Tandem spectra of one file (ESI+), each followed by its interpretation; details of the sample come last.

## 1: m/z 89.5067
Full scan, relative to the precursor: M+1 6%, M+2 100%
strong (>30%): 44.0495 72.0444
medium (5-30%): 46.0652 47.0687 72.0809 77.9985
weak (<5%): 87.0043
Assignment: Unassigned. RT = 7.1 min CE 30.

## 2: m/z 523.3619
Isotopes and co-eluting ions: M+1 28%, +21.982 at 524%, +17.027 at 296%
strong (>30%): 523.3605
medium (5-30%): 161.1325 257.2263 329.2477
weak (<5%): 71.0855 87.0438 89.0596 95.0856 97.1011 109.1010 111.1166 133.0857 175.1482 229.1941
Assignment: Ion formula probably C28H52NaO7+. Another ion of the same compound would help confirm this. Confidence 0.73. RT = 7.1 min CE 30.

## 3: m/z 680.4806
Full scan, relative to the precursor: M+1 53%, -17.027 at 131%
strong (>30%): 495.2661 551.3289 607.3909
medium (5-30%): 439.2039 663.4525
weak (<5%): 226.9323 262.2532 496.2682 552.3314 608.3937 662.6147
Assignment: [M+NH4]+ of C42H63O4P; best candidate, uncertain: Tris(2,4-di-tert-butylphenyl)phosphate, CC(C)(C)c1ccc(OP(=O)(Oc2ccc(C(C)(C)C)cc2C(C)(C)C)Oc2ccc(C(C)(C)C)cc2C(C)(C)C)c(C(C)(C)C)c1. Likely class: Organic phosphoric acids and derivatives. Confidence 0.63. RT = 7.2 min CE 30.
Ranked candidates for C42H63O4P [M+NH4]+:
  Tris(2,4-di-tert-butylphenyl)phosphate, CC(C)(C)c1ccc(OP(=O)(Oc2ccc(C(C)(C)C)cc2C(C)(C)C)Oc2ccc(C(C)(C)C)cc2C(C)(C)C)c(C(C)(C)C)c1 0.63
  none of these 0.37

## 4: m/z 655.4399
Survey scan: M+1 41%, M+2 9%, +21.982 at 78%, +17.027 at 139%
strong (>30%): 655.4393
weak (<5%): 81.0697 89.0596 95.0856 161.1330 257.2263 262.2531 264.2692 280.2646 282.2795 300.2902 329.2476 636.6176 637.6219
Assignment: Likely formula C34H64O10 ([M+Na]+, ion C34H64NaO10+). Likely class: Fatty Acyls. Another ion of the same compound would help confirm this. Confidence 0.88. RT = 7.1 min CE 30.

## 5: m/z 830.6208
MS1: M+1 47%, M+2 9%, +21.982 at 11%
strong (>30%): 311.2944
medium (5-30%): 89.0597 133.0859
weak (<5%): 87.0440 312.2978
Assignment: Likely CCCCCCCCCCCCCCCCCC(=O)OCCOCCOCCOCCOCCOCCOCCOCCOCCOCCOCCOCCO or a close isomer (C42H84O14, [M+NH4]+). Likely class: Fatty Acyls. Confidence 0.73. RT = 7.2 min CE 30.
Ranked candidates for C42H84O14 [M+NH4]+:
  CCCCCCCCCCCCCCCCCC(=O)OCCOCCOCCOCCOCCOCCOCCOCCOCCOCCOCCOCCO 0.73
  none of these 0.27

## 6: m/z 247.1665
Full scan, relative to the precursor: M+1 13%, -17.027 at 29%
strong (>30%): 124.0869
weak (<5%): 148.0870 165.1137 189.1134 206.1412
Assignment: Ion formula probably C12H19N6+. Confidence 0.74. RT = 7.1 min CE 30.

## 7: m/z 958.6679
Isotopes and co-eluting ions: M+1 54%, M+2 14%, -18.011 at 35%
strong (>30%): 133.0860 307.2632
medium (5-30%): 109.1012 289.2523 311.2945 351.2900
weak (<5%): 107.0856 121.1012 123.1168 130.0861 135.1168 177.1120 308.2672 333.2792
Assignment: Fragments with one fitting formula: 133.0860 C6H13O3+, 109.1012 C8H13+. Possible markers: 133.0860 (polyethylene glycol unit). RT = 7.1 min CE 30.

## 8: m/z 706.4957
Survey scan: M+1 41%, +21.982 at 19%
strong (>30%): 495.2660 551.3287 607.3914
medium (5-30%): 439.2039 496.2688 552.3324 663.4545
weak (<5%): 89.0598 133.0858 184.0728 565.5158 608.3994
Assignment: Tentative formulas, best first: C44H69NO4P+ 0.33. RT = 7.2 min CE 30.

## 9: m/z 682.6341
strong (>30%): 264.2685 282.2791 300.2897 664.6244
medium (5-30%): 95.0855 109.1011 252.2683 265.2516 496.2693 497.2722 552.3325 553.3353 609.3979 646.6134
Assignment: Tentatively the lipid Cer 42:1;O4 (C42H83NO5, [M+H]+). Confidence 0.54. The spectrum may be mixed. RT = 7.1 min CE 30.

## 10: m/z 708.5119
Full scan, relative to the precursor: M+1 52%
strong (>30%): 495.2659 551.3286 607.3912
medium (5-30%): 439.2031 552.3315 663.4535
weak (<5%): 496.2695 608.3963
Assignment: Tentative formulas, best first: C44H71NO4P+ 0.29. RT = 7.1 min CE 30.

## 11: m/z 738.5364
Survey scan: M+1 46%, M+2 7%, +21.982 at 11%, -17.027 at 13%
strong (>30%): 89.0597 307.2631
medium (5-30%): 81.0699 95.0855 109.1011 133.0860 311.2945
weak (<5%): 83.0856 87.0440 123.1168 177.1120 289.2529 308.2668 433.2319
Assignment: [M+NH4]+ of C38H72O12; a weak lead is CCCCCC=CCC=CCCCCCCCC(=O)OCCOCCOCCOCCOCCOCCOCCOCCOCCOCCO or something close to it. Likely class: Fatty Acyls. Confidence 0.69. RT = 7.1 min CE 30.
Ranked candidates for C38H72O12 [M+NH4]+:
  CCCCCC=CCC=CCCCCCCCC(=O)OCCOCCOCCOCCOCCOCCOCCOCCOCCOCCO 0.69
  none of these 0.31

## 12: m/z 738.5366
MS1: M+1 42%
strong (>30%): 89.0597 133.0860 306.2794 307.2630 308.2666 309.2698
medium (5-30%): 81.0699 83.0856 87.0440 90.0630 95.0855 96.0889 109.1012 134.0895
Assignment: Ion formula probably C38H76NO12+. A better scan would help confirm this. Confidence 0.86. RT = 7.1 min CE 30.

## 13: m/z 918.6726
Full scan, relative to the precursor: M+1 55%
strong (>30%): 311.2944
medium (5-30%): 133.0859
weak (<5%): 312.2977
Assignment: [M+NH4]+ of C46H92O16; a weak lead is CCCCCCCCCCCCCCCCCC(=O)OCCOCCOCCOCCOCCOCCOCCOCCOCCOCCOCCOCCOCCOCCO or something close to it. Confidence 0.55. RT = 7.1 min CE 30.
Ranked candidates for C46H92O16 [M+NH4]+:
  CCCCCCCCCCCCCCCCCC(=O)OCCOCCOCCOCCOCCOCCOCCOCCOCCOCCOCCOCCOCCOCCO 0.55
  none of these 0.45

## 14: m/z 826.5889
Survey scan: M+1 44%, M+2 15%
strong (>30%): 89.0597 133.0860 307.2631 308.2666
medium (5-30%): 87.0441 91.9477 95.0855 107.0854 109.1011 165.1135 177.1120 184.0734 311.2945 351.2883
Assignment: Likely formula C42H80O14 ([M+NH4]+, ion C42H84NO14+). A better scan would help confirm this. Confidence 0.74. RT = 7.1 min CE 30.
Ranked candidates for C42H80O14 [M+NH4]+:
  CCCCCC=CCC=CCCCCCCCC(=O)OCCOCCOCCOCCOCCOCCOCCOCCOCCOCCOCCOCCO (in silico) 0.13
  none of these 0.87

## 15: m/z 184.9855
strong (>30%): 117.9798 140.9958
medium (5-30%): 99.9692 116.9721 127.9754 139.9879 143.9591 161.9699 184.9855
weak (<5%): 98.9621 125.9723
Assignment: Likely inorganic or metal-containing ion. Confidence 0.80. RT = 7.1 min CE 30.

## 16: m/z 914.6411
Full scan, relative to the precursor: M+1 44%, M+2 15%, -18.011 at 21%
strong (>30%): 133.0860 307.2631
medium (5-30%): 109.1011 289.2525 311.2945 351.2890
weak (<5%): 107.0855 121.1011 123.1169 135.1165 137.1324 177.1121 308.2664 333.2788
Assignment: Fragments with one fitting formula: 133.0860 C6H13O3+, 109.1011 C8H13+. Possible markers: 133.0860 (polyethylene glycol unit). RT = 7.1 min CE 30.

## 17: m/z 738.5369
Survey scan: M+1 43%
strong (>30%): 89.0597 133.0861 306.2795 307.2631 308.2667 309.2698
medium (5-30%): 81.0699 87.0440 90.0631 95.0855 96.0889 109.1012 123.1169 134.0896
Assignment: Ion formula probably C38H76NO12+. A better scan would help confirm this. Confidence 0.86. RT = 7.1 min CE 30.

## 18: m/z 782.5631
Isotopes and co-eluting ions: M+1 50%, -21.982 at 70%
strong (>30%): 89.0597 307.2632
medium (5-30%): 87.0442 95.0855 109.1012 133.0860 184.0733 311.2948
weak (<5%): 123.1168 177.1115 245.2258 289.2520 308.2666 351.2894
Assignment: Likely formula C40H76O13 ([M+NH4]+, ion C40H80NO13+). Confidence 0.77. RT = 7.2 min CE 30.
Ranked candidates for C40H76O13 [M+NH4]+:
  CCCCCC=CCC=CCCCCCCCC(=O)OCCOCCOCCOCCOCCOCCOCCOCCOCCOCCOCCO (in silico) 0.20
  none of these 0.80

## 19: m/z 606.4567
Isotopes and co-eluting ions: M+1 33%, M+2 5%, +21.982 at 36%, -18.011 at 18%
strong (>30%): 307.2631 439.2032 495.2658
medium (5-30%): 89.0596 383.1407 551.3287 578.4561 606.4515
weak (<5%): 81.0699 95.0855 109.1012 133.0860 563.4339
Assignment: The ion is C32H64NO9+. A better scan would help confirm this. Some main peaks are unassigned, so the spectrum may be mixed. RT = 7.1 min CE 30.

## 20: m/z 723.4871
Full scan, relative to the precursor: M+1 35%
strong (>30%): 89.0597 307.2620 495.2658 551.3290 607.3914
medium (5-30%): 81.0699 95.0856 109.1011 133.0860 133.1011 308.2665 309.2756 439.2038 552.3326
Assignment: Fragments with one fitting formula: 133.1011 C10H13+, 133.0860 C6H13O3+, 109.1011 C8H13+, 95.0856 C7H11+, 89.0597 C4H9O2+, 81.0699 C6H9+. Possible markers: 133.0860 (polyethylene glycol unit), 89.0597 (polyethylene glycol unit). RT = 7.2 min CE 30.

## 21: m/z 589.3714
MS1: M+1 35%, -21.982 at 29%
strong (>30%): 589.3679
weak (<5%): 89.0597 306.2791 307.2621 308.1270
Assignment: Likely formula C32H54O8 ([M+Na]+, ion C32H54NaO8+). Another ion of the same compound would help confirm this. Confidence 0.72. RT = 7.1 min CE 30.

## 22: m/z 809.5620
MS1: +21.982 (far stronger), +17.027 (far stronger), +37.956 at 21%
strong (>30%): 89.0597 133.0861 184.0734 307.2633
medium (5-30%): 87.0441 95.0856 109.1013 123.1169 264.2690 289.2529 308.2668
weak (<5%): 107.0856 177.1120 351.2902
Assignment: Fragments with one fitting formula: 133.0861 C6H13O3+, 123.1169 C9H15+, 109.1013 C8H13+, 95.0856 C7H11+, 89.0597 C4H9O2+, 87.0441 C4H7O2+. Possible markers: 133.0861 (polyethylene glycol unit), 89.0597 (polyethylene glycol unit). RT = 7.1 min CE 30.

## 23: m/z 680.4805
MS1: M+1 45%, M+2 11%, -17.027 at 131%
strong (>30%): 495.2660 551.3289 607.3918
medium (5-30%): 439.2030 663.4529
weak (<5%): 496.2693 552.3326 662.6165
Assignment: Assigned ions: 551.3289 C34H48O4P+, 495.2660 C30H40O4P+. [M+NH4]+ of C42H63O4P; best candidate, uncertain: Tris(2,4-di-tert-butylphenyl)phosphate, CC(C)(C)c1ccc(OP(=O)(Oc2ccc(C(C)(C)C)cc2C(C)(C)C)Oc2ccc(C(C)(C)C)cc2C(C)(C)C)c(C(C)(C)C)c1. Likely class: Organic phosphoric acids and derivatives. Confidence 0.63. RT = 7.1 min CE 30.
Ranked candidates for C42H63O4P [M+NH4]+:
  Tris(2,4-di-tert-butylphenyl)phosphate, CC(C)(C)c1ccc(OP(=O)(Oc2ccc(C(C)(C)C)cc2C(C)(C)C)Oc2ccc(C(C)(C)C)cc2C(C)(C)C)c(C(C)(C)C)c1 0.63
  none of these 0.37

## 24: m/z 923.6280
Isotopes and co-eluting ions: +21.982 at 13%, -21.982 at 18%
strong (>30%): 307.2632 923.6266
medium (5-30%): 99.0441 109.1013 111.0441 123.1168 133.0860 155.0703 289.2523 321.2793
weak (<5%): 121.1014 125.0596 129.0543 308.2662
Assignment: Fragments with one fitting formula: 155.0703 C8H11O3+, 133.0860 C6H13O3+, 123.1168 C9H15+, 111.0441 C6H7O2+, 109.1013 C8H13+, 99.0441 C5H7O2+. Possible markers: 133.0860 (polyethylene glycol unit). RT = 7.1 min CE 30.

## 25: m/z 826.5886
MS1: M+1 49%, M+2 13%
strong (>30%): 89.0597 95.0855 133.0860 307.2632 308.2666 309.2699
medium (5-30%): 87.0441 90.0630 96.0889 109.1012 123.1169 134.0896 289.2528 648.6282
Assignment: Likely formula C42H80O14 ([M+NH4]+, ion C42H84NO14+). A better scan would help confirm this. Confidence 0.74. RT = 7.1 min CE 30.
Ranked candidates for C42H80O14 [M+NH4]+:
  CCCCCC=CCC=CCCCCCCCC(=O)OCCOCCOCCOCCOCCOCCOCCOCCOCCOCCOCCOCCO (in silico) 0.13
  none of these 0.87

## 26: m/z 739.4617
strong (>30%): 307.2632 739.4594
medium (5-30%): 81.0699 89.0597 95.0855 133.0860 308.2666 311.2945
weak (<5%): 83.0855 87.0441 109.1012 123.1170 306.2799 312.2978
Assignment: Ion formula probably C40H67O12+. The call may need more than this one scan. Confidence 0.52. The spectrum may be mixed. RT = 7.1 min CE 30.

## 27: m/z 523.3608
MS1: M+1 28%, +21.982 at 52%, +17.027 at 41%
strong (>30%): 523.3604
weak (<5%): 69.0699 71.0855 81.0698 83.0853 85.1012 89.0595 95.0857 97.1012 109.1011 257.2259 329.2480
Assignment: Likely formula C28H52O7 ([M+Na]+, ion C28H52NaO7+). Likely class: Fatty Acyls. Another ion of the same compound would help confirm this. Confidence 0.89. RT = 7.1 min CE 30.

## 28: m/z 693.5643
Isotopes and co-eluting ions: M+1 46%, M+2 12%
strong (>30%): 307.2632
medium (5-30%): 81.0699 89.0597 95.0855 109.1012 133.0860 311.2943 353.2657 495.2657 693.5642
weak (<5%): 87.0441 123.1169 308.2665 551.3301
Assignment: Main product ions: 307.2632 C20H35O2+, 95.0855 C7H11+, 81.0699 C6H9+. Ion formula probably C40H78NaO7+. Confidence 0.82. RT = 7.1 min CE 30.

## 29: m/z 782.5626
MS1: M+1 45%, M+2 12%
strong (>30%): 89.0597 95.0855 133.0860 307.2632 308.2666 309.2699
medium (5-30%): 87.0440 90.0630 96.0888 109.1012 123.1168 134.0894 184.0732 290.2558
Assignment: Likely formula C40H76O13 ([M+NH4]+, ion C40H80NO13+). A better scan would help confirm this. Confidence 0.74. RT = 7.1 min CE 30.
Ranked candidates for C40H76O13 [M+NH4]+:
  CCCCCC=CCC=CCCCCCCCC(=O)OCCOCCOCCOCCOCCOCCOCCOCCOCCOCCOCCO (in silico) 0.14
  none of these 0.86

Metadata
Organism: Lacticaseibacillus casei
Mass spectrometer: Thermo Orbitrap Exploris 120
Dose: 1.5 mM
Time: 2 hours
Genotype: wild type
Treatment: hydrogen peroxide oxidative stress
Medium: MRS
Material: bacterial cells
Method: positive ion mode, reversed phase
Project: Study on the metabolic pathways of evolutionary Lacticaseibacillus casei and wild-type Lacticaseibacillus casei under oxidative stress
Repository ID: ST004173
